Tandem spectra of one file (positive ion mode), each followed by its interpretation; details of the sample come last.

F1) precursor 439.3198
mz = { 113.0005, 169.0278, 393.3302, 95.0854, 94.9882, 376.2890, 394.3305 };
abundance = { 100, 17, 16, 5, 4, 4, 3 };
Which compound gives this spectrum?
Tentative composition C22H48O6P+. Class: Glycerophospholipids. Confidence 0.72. It comes off at 8.9 min.
Chance of each structure for C22H47O6P [M+H]+: mLPA(O-18:0), CCCCCCCCCCCCCCCCCCOCC(O)COP(=O)(O)OC (42%); CCCCCCCCCCCCCCCCOCC(COCC)OP(=O)(O)OC (17%); CCCCCCCCCCCCCCCCCCOC(C(CO)OC)P(=O)(O)O (3%); other (38%)
Peak formulas, by exact mass: 113.0005 CH6O4P+; 95.0854 C7H11+

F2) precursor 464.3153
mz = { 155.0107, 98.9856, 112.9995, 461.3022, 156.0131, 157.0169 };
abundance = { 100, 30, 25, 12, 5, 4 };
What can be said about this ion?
Tentative composition C23H47NO6P+. Confidence 0.69. It comes off at 8.9 min.
Peak formulas, by exact mass: 155.0107 C3H8O5P+; 112.9995 CH6O4P+

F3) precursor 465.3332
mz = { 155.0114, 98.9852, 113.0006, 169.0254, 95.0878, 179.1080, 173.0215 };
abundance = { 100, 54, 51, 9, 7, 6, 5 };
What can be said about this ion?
By mass alone: 169.0254 C6H5N2O4+. Tentative formulas, best first: C24H50O6P+, score 0.12. It comes off at 8.9 min.

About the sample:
Organism: Homo sapiens
MS platform: maXis
Preparation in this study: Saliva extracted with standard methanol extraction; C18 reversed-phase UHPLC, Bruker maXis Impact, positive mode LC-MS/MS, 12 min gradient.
Run details: extract: methanol; material: saliva; time: time point 1; treatment: before tooth brushing
Project: SEED - Saliva Metabolomics
Repository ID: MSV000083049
